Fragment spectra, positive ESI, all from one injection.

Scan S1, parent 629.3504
225.111	9 (C10H18NaO4+)
226.116	1
357.151	1 (C15H26NaO8+)
427.232	11
428.233	2
435.186	1
559.276	2 (C25H44NaO12+ (C5H10 lost))
567.349	1 (C29H52NaO9+ (CH2O3 lost))
569.328	1 (C28H50NaO10+ (C2H4O2 lost))
573.356	1
626.339	1
627.281	1
629.351	100 (C30H54NaO12+ precursor)
Tentative composition C30H54NaO12+. Observed at 405 s.

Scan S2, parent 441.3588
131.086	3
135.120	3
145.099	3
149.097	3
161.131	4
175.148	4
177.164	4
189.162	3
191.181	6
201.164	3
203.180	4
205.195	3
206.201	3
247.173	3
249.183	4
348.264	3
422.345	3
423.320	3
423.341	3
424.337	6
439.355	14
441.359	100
Small ions: 131.086 C10H11+. No confident formula. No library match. Observed at 443 s.

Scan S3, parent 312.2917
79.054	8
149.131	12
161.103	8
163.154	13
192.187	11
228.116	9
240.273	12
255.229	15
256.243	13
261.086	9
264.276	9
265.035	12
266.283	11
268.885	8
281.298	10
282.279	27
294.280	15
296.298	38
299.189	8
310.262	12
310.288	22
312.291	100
Tentative composition C19H38NO2+. Observed at 446 s.

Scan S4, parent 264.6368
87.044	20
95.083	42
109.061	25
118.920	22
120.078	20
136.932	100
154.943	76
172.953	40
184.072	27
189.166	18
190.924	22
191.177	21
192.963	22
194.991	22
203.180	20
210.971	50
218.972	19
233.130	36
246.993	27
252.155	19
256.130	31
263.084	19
Likely inorganic or metal-containing ion. A better scan would help confirm this. Observed at 448 s.

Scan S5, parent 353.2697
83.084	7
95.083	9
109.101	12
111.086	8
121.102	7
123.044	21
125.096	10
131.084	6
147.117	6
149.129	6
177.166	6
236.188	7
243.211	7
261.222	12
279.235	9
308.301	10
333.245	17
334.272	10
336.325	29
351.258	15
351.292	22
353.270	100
Tentative composition C21H37O4+. A better scan would help confirm this. Observed at 457 s.

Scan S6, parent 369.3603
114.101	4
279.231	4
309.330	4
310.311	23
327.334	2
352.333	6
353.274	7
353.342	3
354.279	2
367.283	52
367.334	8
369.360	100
Tentative composition C21H45N4O+. A better scan would help confirm this. Observed at 459 s.

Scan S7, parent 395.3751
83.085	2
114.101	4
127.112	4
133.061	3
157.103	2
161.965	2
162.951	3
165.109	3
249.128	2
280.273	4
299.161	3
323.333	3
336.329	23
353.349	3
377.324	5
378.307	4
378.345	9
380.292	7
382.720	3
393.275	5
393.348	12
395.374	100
Tentative composition C23H47N4O+. Observed at 475 s.

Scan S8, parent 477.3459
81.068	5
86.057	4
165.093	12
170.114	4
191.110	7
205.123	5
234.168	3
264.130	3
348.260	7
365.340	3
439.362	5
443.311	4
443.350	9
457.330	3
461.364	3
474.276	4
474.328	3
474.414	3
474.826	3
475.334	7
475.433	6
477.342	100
No confident formula. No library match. Observed at 523 s.

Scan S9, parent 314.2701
76.038	100 (C2H6NO2+)
77.037	6
81.067	8
83.085	6 (C6H11+)
95.087	19 (C7H11+)
102.054	8 (C4H8NO2+)
114.090	6
146.062	6
148.079	6
181.138	6
200.036	8
211.014	8
227.042	6
239.235	11
258.118	8
272.263	6
280.159	6
294.178	9
297.119	7
312.069	7
312.179	6
314.270	23 (C18H36NO3+ precursor)
Tentatively N-palmitoylglycine, CCCCCCCCCCCCCCCC(=O)NCC(=O)O or a related isomer (C18H35NO3, [M+H]+). Likely class: Carboxylic acids and derivatives. Observed at 536 s.
Structure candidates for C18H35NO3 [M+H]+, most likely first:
0.58 N-palmitoylglycine, CCCCCCCCCCCCCCCC(=O)NCC(=O)O
0.42 other

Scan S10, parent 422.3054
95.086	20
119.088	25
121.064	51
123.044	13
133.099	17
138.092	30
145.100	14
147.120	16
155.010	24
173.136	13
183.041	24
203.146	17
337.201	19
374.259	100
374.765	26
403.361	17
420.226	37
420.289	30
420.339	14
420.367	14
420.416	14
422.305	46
Tentative composition C28H40NO2+. Observed at 537 s.

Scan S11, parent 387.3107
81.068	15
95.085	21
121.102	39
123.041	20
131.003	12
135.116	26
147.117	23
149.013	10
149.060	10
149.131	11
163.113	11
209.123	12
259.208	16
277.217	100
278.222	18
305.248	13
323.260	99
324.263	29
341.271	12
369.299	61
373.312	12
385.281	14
Tentative composition C22H43O5+. Observed at 545 s.

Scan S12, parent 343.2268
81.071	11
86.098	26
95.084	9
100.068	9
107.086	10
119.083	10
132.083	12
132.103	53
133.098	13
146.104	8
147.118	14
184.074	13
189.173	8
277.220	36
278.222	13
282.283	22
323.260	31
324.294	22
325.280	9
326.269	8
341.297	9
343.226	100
Small ions: 147.118 C11H15+, 132.103 C6H14NO2+, 107.086 C8H11+, 86.098 C5H12N+, 81.071 C6H9+. No confident formula. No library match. Observed at 558 s.

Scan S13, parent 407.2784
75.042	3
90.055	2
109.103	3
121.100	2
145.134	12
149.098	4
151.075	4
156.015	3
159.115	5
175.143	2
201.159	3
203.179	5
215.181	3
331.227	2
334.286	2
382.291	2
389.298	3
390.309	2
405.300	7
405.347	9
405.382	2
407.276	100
Small ions: 109.103 C8H13+, 90.055 C3H8NO2+. No confident formula. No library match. Observed at 564 s.

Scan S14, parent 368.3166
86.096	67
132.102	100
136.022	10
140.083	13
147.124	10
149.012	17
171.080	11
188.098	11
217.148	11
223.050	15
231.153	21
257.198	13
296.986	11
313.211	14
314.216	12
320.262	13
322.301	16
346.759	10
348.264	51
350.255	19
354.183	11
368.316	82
Tentative composition C22H42NO3+. Observed at 573 s.

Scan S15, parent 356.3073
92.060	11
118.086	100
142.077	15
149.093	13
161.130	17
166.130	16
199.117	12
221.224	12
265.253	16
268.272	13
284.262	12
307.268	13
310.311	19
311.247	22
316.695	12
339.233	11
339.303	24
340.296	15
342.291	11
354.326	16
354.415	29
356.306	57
Small ions: 118.086 C5H12NO2+. No confident formula. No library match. Observed at 601 s.

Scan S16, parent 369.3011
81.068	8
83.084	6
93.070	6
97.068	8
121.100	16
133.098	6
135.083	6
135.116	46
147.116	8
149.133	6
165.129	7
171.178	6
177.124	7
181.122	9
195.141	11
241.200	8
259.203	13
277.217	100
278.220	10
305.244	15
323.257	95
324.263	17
Tentative composition C22H41O4+. A better scan would help confirm this. Observed at 660 s.

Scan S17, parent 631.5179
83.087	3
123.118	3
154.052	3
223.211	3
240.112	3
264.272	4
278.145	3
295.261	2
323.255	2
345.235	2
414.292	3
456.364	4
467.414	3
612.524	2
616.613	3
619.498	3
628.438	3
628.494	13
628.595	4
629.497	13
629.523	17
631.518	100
Small ions: 123.118 C9H15+, 83.087 C6H11+. No confident formula. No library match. Observed at 755 s.

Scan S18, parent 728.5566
124.998	4
133.085	4
164.010	5 (C4H7NO4P+)
184.075	100
185.077	5
265.255	6 (C18H33O+)
292.299	7 (C20H38N+)
305.281	6
308.294	4 (C20H38NO+)
339.290	65 (C21H39O3+)
340.296	16
390.276	18 (C20H41NO4P+)
391.290	10
462.296	7 (C23H45NO6P+)
587.536	14
588.541	6
682.476	4
685.442	4
724.527	7
725.524	25
726.546	13
728.556	40 (C41H79NO7P+ precursor)
Tentative composition C41H79NO7P+. Likely class: Glycerophospholipids. Observed at 762 s.

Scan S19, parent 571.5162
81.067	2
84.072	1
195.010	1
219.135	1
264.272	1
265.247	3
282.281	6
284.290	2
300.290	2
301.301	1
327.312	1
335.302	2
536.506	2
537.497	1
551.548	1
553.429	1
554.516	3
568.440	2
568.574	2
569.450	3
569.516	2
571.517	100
Tentative composition C35H68N2NaO2+. This ion alone may not settle the call. Observed at 768 s.

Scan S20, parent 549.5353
81.068	2
86.096	11 (C5H12N+)
142.170	2
166.161	2
211.212	2
225.055	2
262.258	3
263.240	2
292.263	2 (C19H34NO+)
296.296	10 (C19H38NO+)
297.303	4
313.322	37 (C19H41N2O+)
314.327	11
322.311	8 (C21H40NO+)
323.317	2
339.339	28 (C21H43N2O+)
340.341	12
341.329	2
546.506	14
547.399	7
547.502	6
549.536	100 (C35H69N2O2+ precursor)
C35H69N2O2+; most likely C35H68N2O2 as [M+H]+. No structure assigned. Likely class: Fatty Acyls. Observed at 770 s.
Structure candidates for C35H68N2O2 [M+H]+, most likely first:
0.20 CCCCCCC=CCCCCCCCC(=O)NCCCCCNC(=O)CCCCCCCCCCCCC (in silico)
0.80 other

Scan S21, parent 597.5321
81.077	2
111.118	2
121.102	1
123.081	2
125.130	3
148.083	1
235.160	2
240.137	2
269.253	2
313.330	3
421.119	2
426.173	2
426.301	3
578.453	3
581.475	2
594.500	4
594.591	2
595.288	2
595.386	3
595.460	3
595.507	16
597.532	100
Small ions: 123.081 C8H11O+, 121.102 C9H13+. No confident formula. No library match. Observed at 783 s.

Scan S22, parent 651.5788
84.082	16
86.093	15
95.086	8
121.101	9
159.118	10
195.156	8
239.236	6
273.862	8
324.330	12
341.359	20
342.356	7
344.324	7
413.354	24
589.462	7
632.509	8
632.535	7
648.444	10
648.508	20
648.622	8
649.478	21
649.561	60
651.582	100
Small ions: 121.101 C9H13+, 95.086 C7H11+, 84.082 C5H10N+. Commonly read as 84.082 (lysine or pipecolate immonium), though other structures fit. No confident formula. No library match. Observed at 803 s.

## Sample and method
Organism: Mus musculus
MS platform: maXis
Preparation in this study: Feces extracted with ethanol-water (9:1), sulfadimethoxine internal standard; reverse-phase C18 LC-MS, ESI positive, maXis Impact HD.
Material: feces
Time: 6 months
Method: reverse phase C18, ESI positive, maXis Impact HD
Antibiotics: none
Extract: ethanol-water (9:1)
Strain: C57Bl/6
Genotype: Cd8a knockout
Treatment: normal chow diet
Health: NASH, CD8KO
Study: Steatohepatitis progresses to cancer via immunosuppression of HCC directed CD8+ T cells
